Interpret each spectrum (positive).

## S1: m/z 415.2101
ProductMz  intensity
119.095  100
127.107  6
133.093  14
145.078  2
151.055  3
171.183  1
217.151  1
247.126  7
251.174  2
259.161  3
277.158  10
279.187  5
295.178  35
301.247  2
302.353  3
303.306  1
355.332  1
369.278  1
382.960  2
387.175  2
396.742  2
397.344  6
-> Tentative composition C24H31O6+. This scan alone may not settle the call. Much of the strong signal is not assigned to this ion. Eluted at 11.5 min.

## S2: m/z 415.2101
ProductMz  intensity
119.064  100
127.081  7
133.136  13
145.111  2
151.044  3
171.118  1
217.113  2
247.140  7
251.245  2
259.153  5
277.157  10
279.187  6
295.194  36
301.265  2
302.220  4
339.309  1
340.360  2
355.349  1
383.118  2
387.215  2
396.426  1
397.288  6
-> Tentative composition C24H31O6+. This scan alone may not settle the call. Much of the strong signal is not assigned to this ion. Eluted at 11.5 min.

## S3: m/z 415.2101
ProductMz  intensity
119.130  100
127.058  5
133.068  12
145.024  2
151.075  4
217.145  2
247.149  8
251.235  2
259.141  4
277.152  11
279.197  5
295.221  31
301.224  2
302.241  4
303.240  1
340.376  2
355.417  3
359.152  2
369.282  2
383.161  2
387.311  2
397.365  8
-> Tentative composition C24H31O6+. This scan alone may not settle the call. Much of the strong signal is not assigned to this ion. Eluted at 11.5 min.

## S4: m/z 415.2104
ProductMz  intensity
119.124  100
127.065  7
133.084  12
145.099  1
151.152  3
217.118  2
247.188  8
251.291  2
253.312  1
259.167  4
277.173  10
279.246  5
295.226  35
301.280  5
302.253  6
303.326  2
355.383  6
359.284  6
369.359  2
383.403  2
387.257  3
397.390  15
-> Tentative composition C24H31O6+. This scan alone may not settle the call. Much of the strong signal is not assigned to this ion. Eluted at 11.5 min.

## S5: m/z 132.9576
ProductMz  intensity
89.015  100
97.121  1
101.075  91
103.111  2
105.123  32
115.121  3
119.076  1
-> Reads as inorganic or metal-containing ion. This scan alone may not settle the call. Estimated probability 0.73. Eluted at 11.6 min.

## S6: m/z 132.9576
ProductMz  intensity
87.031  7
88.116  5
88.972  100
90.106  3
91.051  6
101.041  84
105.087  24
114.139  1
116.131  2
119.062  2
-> Reads as inorganic or metal-containing ion. This scan alone may not settle the call. Estimated probability 0.73. Eluted at 11.6 min.

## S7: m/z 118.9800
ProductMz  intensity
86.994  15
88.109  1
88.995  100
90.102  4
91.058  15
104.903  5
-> Reads as inorganic or metal-containing ion. This scan alone may not settle the call. Estimated probability 0.78. Eluted at 11.6 min.

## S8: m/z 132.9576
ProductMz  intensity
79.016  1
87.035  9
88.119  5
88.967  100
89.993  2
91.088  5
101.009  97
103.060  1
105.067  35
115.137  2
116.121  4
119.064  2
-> Reads as inorganic or metal-containing ion. This scan alone may not settle the call. Estimated probability 0.77. Eluted at 11.6 min.

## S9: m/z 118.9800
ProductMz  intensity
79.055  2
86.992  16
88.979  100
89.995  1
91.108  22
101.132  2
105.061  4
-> Reads as inorganic or metal-containing ion. This scan alone may not settle the call. Estimated probability 0.78. Eluted at 11.6 min.

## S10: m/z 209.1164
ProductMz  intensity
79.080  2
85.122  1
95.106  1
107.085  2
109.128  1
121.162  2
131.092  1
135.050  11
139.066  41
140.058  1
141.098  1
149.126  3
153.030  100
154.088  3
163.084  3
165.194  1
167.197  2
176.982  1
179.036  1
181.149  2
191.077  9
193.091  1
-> The ion is C12H17O3+. This scan alone may not settle the call. Much of the strong signal is not assigned to this ion. Eluted at 11.6 min.

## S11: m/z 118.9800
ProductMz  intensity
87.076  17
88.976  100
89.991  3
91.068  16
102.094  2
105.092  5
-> Reads as inorganic or metal-containing ion. This scan alone may not settle the call. Estimated probability 0.78. Eluted at 11.6 min.

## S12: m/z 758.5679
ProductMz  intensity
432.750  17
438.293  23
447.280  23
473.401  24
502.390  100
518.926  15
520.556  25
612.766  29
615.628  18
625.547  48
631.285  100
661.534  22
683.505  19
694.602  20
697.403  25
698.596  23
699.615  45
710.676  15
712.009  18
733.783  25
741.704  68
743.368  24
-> Tentative composition C42H81NO8P+. This scan alone may not settle the call. Eluted at 11.6 min.

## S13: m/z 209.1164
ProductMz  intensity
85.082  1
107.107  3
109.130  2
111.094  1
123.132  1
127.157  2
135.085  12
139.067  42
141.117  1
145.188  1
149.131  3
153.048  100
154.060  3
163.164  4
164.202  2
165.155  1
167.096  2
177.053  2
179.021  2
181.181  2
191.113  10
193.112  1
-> Tentative composition C12H17O3+. This scan alone may not settle the call. Much of the strong signal is not assigned to this ion. Eluted at 11.6 min.

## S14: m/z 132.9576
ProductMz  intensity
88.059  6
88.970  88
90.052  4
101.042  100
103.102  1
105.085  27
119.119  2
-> Reads as inorganic or metal-containing ion. This scan alone may not settle the call. Estimated probability 0.75. Eluted at 11.6 min.

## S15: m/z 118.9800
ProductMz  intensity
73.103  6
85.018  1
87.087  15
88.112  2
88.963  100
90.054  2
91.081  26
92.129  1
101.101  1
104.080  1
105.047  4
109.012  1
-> Reads as inorganic or metal-containing ion. This scan alone may not settle the call. Estimated probability 0.78. Eluted at 11.6 min.

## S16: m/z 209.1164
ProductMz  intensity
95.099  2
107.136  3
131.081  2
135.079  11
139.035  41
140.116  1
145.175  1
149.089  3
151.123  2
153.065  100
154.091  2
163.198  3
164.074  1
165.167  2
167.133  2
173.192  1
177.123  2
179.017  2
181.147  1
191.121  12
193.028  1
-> The ion is C12H17O3+. This scan alone may not settle the call. Much of the strong signal is not assigned to this ion. Eluted at 11.6 min.

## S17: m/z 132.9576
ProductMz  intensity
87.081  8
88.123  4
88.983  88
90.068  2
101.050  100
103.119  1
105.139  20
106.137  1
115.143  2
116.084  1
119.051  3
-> Reads as inorganic or metal-containing ion. This scan alone may not settle the call. Estimated probability 0.68. Eluted at 11.6 min.

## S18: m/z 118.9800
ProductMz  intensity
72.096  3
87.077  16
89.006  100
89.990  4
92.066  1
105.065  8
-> Reads as inorganic or metal-containing ion. This scan alone may not settle the call. Estimated probability 0.78. Eluted at 11.6 min.

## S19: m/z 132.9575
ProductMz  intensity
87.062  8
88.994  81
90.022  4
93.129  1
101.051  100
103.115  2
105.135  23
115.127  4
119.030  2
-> Reads as inorganic or metal-containing ion. This scan alone may not settle the call. Estimated probability 0.67. Eluted at 11.7 min.

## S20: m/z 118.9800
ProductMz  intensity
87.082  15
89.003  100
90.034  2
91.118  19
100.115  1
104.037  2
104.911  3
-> Reads as inorganic or metal-containing ion. This scan alone may not settle the call. Estimated probability 0.78. Eluted at 11.7 min.

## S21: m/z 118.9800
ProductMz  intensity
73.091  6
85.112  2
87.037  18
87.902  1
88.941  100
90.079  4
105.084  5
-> Reads as inorganic or metal-containing ion. This scan alone may not settle the call. Estimated probability 0.78. Eluted at 11.7 min.

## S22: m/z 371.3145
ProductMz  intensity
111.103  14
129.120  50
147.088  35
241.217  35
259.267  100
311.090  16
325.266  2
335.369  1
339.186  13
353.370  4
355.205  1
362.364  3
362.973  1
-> Tentative composition C22H43O4+. This scan alone may not settle the call. Much of the strong signal is not assigned to this ion. Eluted at 11.7 min.

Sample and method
Sample origin: Homo sapiens
Acquired on: LTQ Orbitrap Velos (Thermo Scientific)
Study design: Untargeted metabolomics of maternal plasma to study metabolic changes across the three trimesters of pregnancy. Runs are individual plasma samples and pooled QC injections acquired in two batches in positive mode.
Material: maternal plasma
Dataset: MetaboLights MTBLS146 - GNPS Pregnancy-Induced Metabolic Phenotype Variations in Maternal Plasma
Tags: Homo sapiens
Accession: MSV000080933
